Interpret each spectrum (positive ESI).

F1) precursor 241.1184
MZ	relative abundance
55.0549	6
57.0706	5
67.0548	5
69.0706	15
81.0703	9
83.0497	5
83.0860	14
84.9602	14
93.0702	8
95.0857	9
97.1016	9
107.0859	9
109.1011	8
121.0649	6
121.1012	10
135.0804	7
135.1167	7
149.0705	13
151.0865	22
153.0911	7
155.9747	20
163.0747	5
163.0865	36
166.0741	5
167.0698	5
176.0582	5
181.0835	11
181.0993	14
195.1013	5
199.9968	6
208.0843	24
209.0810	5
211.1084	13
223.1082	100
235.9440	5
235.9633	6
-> Ion formula probably C11H17N2O4+. Estimated probability 0.65. It comes off at 5 s.
Peak formulas, by exact mass: 223.1082 C11H15N2O3+ (loss of H2O) | 211.1084 C10H15N2O3+ (loss of CH2O) | 208.0843 C10H12N2O3+• | 167.0698 C9H11O3+ (loss of C2H6N2O) | 163.0865 C9H11N2O+ (loss of C2H6O3) | 151.0865 C8H11N2O+ (loss of C3H6O3) | 149.0705 C8H9N2O+ (loss of C3H8O3) | 135.1167 C10H15+ (loss of CH2N2O4) | 135.0804 C9H11O+ (loss of C2H6N2O3) | 121.1012 C9H13+ (loss of C2H4N2O4) | 121.0649 C8H9O+ (loss of C3H8N2O3) | 109.1011 C8H13+ (loss of C3H4N2O4) | 107.0859 C8H11+ (loss of C3H6N2O4) | 97.1016 C7H13+ (loss of C4H4N2O4) | 95.0857 C7H11+ (loss of C4H6N2O4) | 93.0702 C7H9+ (loss of C4H8N2O4) | 83.0860 C6H11+ (loss of C5H6N2O4) | 83.0497 C5H7O+ (loss of C6H10N2O3) | 81.0703 C6H9+ (loss of C5H8N2O4) | 69.0706 C5H9+ (loss of C6H8N2O4) | 67.0548 C5H7+ (loss of C6H10N2O4) | 57.0706 C4H9+ (loss of C7H8N2O4) | 55.0549 C4H7+ (loss of C7H10N2O4)

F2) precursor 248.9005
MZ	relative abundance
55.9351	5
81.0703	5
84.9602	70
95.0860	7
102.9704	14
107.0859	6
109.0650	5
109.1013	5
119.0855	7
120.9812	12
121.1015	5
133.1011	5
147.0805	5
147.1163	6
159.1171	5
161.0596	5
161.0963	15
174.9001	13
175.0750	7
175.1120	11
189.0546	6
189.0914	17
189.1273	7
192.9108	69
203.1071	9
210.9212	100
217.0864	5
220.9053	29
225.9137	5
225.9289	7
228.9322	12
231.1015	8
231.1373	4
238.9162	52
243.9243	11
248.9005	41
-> Likely inorganic or metal-containing ion. Estimated probability 0.80. It comes off at 10 s.

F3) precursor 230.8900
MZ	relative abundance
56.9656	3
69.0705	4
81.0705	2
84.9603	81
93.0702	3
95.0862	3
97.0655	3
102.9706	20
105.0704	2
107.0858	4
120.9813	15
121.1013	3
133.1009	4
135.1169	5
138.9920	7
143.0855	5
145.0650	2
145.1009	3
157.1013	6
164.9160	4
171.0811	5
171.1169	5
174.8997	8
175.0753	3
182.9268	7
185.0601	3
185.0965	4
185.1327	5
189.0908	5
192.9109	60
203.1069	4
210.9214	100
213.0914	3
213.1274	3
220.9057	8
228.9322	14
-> Likely inorganic or metal-containing ion. Estimated probability 0.80. It comes off at 11 s.

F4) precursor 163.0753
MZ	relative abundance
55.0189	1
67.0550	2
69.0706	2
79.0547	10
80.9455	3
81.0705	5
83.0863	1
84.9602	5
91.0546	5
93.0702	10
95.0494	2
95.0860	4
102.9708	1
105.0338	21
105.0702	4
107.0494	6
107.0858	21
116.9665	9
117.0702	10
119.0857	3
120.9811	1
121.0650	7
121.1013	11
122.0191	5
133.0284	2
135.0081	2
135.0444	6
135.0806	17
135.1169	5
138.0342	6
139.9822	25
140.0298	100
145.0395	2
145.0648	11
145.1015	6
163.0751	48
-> Ion formula C10H11O2+; adduct and structure open. Possibly formed in the source. It comes off at 21 s.

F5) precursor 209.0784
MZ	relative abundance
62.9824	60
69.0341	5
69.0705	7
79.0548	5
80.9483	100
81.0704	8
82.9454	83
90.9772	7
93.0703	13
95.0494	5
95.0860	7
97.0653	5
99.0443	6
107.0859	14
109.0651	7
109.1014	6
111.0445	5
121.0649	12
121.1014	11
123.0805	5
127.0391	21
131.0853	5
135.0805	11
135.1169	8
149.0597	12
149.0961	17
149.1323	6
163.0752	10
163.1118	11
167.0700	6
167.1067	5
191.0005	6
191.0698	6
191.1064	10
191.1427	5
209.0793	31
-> Small ions: 127.0391 C6H7O3+, 111.0445 C6H7O2+, 109.1014 C8H13+, 109.0651 C7H9O+, 107.0859 C8H11+, 99.0443 C5H7O2+, 95.0860 C7H11+, 95.0494 C6H7O+, 93.0703 C7H9+, 81.0704 C6H9+, 79.0548 C6H7+, 69.0705 C5H9+. No formula scored well. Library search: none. It comes off at 38 s.

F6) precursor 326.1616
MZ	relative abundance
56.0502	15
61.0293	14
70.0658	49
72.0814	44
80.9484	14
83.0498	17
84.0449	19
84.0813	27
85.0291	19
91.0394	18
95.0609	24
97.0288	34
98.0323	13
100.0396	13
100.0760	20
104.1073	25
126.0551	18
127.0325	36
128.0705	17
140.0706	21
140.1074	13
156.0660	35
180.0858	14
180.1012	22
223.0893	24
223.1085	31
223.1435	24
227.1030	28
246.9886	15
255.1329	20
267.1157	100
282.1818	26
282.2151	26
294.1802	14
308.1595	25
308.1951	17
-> Small ions: 156.0660 C7H10NO3+, 140.1074 C8H14NO+, 140.0706 C7H10NO2+, 128.0705 C6H10NO2+, 126.0551 C6H8NO2+, 104.1073 C5H14NO+, 100.0760 C5H10NO+, 100.0396 C4H6NO2+, 97.0288 C5H5O2+, 95.0609 C5H7N2+, 91.0394 C3H7O3+, 85.0291 C4H5O2+, 84.0813 C5H10N+, 84.0449 C4H6NO+, 83.0498 C5H7O+, 72.0814 C4H10N+. No formula scored well. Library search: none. It comes off at 41 s.

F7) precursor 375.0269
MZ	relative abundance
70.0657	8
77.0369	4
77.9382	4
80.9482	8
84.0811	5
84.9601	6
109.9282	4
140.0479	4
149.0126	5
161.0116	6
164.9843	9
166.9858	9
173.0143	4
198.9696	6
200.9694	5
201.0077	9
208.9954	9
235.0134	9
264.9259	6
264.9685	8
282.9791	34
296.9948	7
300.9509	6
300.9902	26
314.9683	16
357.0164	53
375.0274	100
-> Likely metal adduct ion. Estimated probability 0.81. It comes off at 42 s.

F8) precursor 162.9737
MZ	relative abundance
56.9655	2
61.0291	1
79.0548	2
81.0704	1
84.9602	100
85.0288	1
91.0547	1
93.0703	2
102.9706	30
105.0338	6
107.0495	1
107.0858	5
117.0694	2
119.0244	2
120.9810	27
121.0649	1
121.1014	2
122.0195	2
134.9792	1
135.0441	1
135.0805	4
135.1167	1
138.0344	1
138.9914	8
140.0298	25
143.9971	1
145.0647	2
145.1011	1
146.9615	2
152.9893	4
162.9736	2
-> Reads as calcium adduct ion (CaC3H7O3S+). Estimated probability 0.65. It comes off at 44 s.

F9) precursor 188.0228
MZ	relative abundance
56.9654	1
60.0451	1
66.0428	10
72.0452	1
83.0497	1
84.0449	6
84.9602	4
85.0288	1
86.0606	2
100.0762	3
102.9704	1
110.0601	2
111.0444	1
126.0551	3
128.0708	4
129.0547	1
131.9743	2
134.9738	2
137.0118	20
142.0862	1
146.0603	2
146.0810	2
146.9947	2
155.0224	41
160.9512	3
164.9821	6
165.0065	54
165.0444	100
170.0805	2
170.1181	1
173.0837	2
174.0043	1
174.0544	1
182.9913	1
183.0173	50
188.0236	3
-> Reads as calcium adduct ion (CaC5H10NO4+). Estimated probability 0.81. It comes off at 46 s.

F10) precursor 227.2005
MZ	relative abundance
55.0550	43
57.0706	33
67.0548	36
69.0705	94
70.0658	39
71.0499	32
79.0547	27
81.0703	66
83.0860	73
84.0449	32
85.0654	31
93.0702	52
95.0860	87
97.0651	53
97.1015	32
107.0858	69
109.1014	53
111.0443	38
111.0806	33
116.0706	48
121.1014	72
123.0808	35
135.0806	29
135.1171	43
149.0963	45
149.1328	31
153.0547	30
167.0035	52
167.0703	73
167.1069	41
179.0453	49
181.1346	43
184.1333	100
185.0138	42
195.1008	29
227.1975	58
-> Small ions: 111.0806 C7H11O+, 109.1014 C8H13+, 97.1015 C7H13+, 97.0651 C6H9O+, 95.0860 C7H11+, 85.0654 C5H9O+, 83.0860 C6H11+, 81.0703 C6H9+, 69.0705 C5H9+, 67.0548 C5H7+. No formula scored well. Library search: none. It comes off at 52 s.

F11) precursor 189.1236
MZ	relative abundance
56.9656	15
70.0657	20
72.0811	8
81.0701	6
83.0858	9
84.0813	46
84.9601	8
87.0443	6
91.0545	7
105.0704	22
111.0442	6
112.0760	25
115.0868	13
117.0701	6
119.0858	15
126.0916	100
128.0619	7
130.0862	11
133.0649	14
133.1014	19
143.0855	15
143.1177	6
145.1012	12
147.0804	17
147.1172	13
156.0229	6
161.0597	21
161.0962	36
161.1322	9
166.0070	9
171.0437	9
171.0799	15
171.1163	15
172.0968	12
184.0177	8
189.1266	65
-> Neutral losses: NH3 to 172.0968. Small ions: 172.0968 C8H14NO3+, 130.0862 C6H12NO2+, 126.0916 C7H12NO+, 115.0868 C5H11N2O+, 112.0760 C6H10NO+, 87.0443 C4H7O2+, 84.0813 C5H10N+, 83.0858 C6H11+, 81.0701 C6H9+, 72.0811 C4H10N+, 70.0657 C4H8N+. No formula scored well. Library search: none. It comes off at 53 s.

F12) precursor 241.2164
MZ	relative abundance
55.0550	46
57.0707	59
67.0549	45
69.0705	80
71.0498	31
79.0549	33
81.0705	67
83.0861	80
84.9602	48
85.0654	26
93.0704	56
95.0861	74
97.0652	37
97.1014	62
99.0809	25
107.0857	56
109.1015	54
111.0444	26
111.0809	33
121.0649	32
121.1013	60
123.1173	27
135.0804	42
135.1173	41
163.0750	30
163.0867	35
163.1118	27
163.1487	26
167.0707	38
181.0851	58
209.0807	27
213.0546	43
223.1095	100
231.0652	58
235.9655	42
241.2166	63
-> Ion C15H29O2+, likely [M+H]+ of C15H28O2; structure open. Estimated probability 0.85. It comes off at 65 s.
Peak formulas, by exact mass: 241.2166 C15H29O2+ (precursor) | 163.1487 C12H19+ (loss of C3H10O2) | 123.1173 C9H15+ (loss of C6H14O2) | 121.1013 C9H13+ (loss of C6H16O2) | 111.0809 C7H11O+ (loss of C8H18O) | 109.1015 C8H13+ (loss of C7H16O2) | 107.0857 C8H11+ (loss of C7H18O2) | 99.0809 C6H11O+ (loss of C9H18O) | 97.1014 C7H13+ (loss of C8H16O2) | 97.0652 C6H9O+ (loss of C9H20O) | 95.0861 C7H11+ (loss of C8H18O2) | 93.0704 C7H9+ (loss of C8H20O2) | 85.0654 C5H9O+ (loss of C10H20O) | 83.0861 C6H11+ (loss of C9H18O2) | 81.0705 C6H9+ (loss of C9H20O2) | 79.0549 C6H7+ (loss of C9H22O2) | 71.0498 C4H7O+ (loss of C11H22O) | 69.0705 C5H9+ (loss of C10H20O2) | 67.0549 C5H7+ (loss of C10H22O2) | 57.0707 C4H9+ (loss of C11H20O2) | 55.0550 C4H7+ (loss of C11H22O2)

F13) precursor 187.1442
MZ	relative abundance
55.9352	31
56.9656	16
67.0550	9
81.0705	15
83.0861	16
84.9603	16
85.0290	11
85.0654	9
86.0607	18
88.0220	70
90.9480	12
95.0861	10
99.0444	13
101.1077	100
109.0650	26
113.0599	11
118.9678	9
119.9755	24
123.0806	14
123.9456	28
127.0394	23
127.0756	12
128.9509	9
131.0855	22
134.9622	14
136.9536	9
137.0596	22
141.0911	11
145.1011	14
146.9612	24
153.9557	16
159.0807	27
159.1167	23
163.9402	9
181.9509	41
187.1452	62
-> Ion C9H19N2O2+, likely [M+H]+ of C9H18N2O2; structure open. It comes off at 73 s.

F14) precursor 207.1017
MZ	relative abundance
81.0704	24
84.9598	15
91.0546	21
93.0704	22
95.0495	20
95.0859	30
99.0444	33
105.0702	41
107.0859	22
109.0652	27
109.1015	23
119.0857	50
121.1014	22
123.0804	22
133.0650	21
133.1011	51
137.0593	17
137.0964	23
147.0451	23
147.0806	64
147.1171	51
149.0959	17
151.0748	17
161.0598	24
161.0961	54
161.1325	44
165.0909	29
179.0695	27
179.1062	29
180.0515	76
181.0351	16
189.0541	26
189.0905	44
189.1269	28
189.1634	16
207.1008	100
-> Ion formula C12H15O3+; adduct and structure open. Estimated probability 1.00. It comes off at 77 s.
Peak formulas, by exact mass: 207.1008 C12H15O3+ (precursor) | 179.1062 C11H15O2+ (loss of CO) | 165.0909 C10H13O2+ (loss of C2H2O) | 161.0961 C11H13O+ (loss of CH2O2) | 161.0598 C10H9O2+ (loss of C2H6O) | 151.0748 C9H11O2+ (loss of C3H4O) | 149.0959 C10H13O+ (loss of C2H2O2) | 147.0806 C10H11O+ (loss of C2H4O2) | 147.0451 C9H7O2+ (loss of C3H8O) | 137.0964 C9H13O+ (loss of C3H2O2) | 137.0593 C8H9O2+ (loss of C4H6O) | 133.1011 C10H13+ (loss of C2H2O3) | 133.0650 C9H9O+ (loss of C3H6O2) | 123.0804 C8H11O+ (loss of C4H4O2) | 121.1014 C9H13+ (loss of C3H2O3) | 119.0857 C9H11+ (loss of C3H4O3) | 109.1015 C8H13+ (loss of C4H2O3) | 109.0652 C7H9O+ (loss of C5H6O2) | 107.0859 C8H11+ (loss of C4H4O3) | 105.0702 C8H9+ (loss of C4H6O3) | 99.0444 C5H7O2+ (loss of C7H8O) | 95.0859 C7H11+ (loss of C5H4O3) | 95.0495 C6H7O+ (loss of C6H8O2) | 93.0704 C7H9+ (loss of C5H6O3) | 91.0546 C7H7+ (loss of C5H8O3) | 81.0704 C6H9+ (loss of C6H6O3)

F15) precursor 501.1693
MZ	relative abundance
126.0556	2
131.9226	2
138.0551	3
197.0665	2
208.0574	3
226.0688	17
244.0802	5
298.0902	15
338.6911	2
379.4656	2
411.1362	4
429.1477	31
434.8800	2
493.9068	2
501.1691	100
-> Ion formula C19H30N2NaO12+; adduct and structure open. Estimated probability 0.99. It comes off at 90 s.
Peak formulas, by exact mass: 501.1691 C19H30N2NaO12+ (precursor) | 298.0902 C11H17NNaO7+ | 244.0802 C8H15NNaO6+ | 226.0688 C8H13NNaO5+ | 197.0665 C6H13O7+ | 138.0551 C7H8NO2+ | 126.0556 C6H8NO2+

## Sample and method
Source given for the study: environmental samples
This injection: extract: PPL solid-phase extraction; material: algae extract; method: laboratory 7
Study: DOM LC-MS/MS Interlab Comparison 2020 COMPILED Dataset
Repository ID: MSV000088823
